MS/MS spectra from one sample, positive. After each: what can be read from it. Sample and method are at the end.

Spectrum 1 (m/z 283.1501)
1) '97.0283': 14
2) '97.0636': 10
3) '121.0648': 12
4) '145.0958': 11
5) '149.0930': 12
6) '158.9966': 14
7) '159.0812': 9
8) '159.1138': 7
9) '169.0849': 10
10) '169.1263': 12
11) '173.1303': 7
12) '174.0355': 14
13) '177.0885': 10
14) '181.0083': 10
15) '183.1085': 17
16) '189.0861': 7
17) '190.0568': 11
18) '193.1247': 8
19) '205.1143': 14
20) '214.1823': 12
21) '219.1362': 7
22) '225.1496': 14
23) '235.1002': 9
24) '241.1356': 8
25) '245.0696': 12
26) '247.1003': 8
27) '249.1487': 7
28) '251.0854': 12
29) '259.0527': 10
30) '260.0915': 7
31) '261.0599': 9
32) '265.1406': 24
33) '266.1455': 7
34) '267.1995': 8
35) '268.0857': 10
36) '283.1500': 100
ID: Precursor loses H2O to 265.1406, CH2O2 + H2O to 219.1362. Small ions: 145.0958 C6H13N2O2+. RT = 2.5 min

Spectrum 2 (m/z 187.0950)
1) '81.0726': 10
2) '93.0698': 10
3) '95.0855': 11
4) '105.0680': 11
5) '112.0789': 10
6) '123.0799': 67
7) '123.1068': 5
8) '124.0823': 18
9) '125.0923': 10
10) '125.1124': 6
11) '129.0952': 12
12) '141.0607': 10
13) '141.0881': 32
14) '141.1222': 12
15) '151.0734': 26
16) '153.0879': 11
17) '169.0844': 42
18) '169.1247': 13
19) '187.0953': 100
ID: The ion is C9H15O4+. A better scan would help confirm this. RT = 2.4 min

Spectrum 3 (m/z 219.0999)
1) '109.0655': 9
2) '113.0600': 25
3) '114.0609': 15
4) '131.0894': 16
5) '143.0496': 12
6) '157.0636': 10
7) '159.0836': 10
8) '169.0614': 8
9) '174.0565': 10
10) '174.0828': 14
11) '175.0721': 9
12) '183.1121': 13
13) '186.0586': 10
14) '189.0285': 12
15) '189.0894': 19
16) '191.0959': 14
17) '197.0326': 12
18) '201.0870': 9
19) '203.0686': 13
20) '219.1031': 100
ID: The ion is C13H15O3+. A better scan would help confirm this. RT = 2.8 min

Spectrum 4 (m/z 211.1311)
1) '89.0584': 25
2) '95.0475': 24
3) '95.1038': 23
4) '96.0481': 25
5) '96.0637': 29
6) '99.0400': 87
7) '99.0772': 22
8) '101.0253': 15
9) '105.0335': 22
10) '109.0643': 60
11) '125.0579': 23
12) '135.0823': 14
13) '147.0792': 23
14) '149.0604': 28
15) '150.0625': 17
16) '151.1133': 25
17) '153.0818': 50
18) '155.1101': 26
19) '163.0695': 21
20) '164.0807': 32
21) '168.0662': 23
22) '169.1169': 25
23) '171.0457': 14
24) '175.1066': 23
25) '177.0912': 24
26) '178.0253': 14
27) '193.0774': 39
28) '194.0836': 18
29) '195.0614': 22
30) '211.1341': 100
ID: The ion is C12H19O3+. A better scan would help confirm this. Much of the strong signal is not assigned to this ion. RT = 2.4 min

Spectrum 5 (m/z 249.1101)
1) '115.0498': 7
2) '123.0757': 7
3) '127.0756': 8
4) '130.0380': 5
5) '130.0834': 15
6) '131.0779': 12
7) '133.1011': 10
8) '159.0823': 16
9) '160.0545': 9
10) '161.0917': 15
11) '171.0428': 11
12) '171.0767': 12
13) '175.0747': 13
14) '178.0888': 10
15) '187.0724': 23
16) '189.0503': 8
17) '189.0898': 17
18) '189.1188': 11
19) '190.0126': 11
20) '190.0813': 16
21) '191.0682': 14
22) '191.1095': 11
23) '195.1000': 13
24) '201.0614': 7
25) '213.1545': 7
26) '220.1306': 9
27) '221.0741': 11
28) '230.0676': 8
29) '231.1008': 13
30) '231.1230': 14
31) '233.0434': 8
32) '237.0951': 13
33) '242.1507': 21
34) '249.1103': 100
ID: The ion is C14H17O4+. A better scan would help confirm this. RT = 2.7 min

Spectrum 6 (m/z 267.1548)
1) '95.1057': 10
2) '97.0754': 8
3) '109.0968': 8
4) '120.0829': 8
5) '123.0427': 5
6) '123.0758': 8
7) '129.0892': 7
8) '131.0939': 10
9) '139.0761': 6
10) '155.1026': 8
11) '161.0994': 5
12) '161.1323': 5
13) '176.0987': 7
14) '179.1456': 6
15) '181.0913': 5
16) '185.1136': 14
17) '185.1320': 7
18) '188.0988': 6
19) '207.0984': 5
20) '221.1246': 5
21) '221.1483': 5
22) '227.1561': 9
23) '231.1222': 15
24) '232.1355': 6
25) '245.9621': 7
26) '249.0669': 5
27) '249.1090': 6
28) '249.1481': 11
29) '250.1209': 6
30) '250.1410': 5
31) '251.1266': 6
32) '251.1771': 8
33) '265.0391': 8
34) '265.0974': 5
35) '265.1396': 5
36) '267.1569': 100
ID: Best ion formula, uncertain: C13H24NaO4+. A better scan would help confirm this. RT = 2.6 min

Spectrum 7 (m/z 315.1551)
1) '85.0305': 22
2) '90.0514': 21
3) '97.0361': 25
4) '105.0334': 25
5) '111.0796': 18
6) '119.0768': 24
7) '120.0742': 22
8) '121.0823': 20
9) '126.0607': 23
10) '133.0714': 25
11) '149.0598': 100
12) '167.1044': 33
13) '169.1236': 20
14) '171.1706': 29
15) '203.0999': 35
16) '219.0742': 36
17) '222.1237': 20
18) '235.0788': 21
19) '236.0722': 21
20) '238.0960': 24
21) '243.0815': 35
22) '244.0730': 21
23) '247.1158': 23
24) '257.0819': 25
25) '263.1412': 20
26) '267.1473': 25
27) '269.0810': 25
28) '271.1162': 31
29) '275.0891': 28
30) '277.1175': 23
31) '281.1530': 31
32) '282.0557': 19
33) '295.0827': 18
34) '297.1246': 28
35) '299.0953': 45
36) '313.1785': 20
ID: Best ion formula, uncertain: C19H23O4+. A better scan would help confirm this. Much of the strong signal is not assigned to this ion. RT = 2.8 min

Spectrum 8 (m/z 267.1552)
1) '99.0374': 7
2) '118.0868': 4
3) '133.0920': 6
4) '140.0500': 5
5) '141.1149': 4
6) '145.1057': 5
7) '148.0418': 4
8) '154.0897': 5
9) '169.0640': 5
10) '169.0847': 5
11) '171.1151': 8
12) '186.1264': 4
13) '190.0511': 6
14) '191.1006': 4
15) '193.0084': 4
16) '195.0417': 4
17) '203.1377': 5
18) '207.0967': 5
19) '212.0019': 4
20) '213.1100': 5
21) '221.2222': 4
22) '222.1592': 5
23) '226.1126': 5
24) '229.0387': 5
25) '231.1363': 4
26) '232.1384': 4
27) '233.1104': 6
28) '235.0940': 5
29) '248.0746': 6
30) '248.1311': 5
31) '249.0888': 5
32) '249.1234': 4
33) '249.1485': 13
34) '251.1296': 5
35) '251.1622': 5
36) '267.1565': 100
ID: Best ion formula, uncertain: C13H24NaO4+. A better scan would help confirm this. RT = 2.6 min

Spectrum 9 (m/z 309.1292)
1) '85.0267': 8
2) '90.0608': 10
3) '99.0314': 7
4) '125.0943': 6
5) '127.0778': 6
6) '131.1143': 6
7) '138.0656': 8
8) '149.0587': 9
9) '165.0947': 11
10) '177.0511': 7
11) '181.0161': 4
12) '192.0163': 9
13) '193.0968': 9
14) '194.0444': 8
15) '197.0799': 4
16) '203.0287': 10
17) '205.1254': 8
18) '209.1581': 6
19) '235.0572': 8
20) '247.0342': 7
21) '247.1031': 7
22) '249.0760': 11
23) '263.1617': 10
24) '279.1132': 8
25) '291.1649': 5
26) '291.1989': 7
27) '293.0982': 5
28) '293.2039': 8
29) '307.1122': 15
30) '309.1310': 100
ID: Best ion formula, uncertain: C14H22NaO6+. The call may need more than this one scan. RT = 2.7 min

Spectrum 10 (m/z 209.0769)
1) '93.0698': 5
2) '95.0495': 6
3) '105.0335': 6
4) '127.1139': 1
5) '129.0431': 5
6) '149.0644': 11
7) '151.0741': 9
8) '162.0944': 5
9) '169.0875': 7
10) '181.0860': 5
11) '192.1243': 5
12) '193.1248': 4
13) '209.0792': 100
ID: The ion is C9H14NaO4+. Another ion of the same compound would help confirm this. RT = 2.4 min

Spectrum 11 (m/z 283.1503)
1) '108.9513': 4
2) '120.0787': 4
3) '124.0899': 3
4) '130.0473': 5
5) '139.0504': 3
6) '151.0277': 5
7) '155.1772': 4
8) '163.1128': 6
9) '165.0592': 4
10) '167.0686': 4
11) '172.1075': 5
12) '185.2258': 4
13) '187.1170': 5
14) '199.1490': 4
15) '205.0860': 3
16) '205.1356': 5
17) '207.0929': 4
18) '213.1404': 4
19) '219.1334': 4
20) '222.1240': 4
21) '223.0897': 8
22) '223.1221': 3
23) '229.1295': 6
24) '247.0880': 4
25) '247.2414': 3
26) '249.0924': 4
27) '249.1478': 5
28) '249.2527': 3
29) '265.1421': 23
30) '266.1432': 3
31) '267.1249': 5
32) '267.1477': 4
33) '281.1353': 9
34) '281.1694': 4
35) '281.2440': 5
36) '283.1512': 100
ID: Best ion formula, uncertain: C15H23O5+. A better scan would help confirm this. RT = 2.5 min

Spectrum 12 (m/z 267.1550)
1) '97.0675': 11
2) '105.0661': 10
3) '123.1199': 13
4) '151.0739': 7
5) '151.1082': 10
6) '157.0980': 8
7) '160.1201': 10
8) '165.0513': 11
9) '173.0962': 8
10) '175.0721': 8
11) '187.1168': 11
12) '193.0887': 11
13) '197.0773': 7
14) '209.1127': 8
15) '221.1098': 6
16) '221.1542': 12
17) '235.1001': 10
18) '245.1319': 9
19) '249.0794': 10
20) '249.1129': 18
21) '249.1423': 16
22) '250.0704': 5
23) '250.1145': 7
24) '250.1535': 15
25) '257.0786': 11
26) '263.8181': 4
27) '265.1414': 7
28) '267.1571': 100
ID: Best ion formula, uncertain: C13H24NaO4+. A better scan would help confirm this. RT = 2.5 min

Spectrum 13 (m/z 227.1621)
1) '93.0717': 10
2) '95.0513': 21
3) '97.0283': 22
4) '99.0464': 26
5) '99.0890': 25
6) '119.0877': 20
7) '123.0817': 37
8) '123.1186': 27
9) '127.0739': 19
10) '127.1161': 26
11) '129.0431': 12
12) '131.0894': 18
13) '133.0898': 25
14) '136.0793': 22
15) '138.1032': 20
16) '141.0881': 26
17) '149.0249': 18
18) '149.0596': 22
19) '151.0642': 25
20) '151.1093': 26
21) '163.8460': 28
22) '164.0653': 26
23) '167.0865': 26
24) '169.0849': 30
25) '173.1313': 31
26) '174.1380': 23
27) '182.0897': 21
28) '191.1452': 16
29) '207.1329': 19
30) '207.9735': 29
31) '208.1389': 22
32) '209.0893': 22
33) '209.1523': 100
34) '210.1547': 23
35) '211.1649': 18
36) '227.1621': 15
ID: The ion is C13H23O3+. A better scan would help confirm this. Much of the strong signal is not assigned to this ion. RT = 2.7 min

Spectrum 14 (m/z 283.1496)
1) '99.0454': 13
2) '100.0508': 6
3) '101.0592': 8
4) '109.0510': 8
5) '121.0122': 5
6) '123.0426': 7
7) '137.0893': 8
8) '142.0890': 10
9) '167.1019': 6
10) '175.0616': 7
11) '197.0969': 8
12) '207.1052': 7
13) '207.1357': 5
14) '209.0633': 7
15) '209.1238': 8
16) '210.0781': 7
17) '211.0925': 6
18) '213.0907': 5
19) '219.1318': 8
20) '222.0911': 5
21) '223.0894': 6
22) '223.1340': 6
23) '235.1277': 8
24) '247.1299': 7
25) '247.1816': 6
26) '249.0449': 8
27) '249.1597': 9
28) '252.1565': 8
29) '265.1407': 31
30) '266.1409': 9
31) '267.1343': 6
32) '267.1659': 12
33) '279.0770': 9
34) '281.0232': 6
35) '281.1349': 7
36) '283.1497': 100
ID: Precursor loses H2O to 265.1407, 2 H2O to 247.1299, CH2O2 + H2O to 219.1318. RT = 2.5 min

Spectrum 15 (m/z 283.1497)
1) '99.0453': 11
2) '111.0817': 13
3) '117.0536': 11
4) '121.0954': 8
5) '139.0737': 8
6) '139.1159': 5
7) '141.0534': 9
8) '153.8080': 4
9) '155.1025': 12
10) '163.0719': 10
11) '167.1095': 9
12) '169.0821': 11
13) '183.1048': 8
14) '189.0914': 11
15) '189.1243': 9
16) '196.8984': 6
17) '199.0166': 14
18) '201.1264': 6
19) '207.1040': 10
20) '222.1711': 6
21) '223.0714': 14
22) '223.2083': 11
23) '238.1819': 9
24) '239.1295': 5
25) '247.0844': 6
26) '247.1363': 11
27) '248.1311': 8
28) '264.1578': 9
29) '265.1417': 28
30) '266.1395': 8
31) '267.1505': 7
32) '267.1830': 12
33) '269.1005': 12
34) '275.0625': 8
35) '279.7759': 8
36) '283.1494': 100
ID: Precursor loses H2O to 265.1417, C6H10O5 to 121.0954. Small ions: 121.0954 C4H13N2O2+, 117.0536 C5H9O3+. RT = 2.6 min

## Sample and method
Organism or sample type: Homo sapiens
MS platform: maXis
This injection: time: Week 3; method: reverse phase C18, positive ESI, Maxis Impact II; material: skin swab, armpit; clinical group: healthy
Dataset: Lululemon clothes study
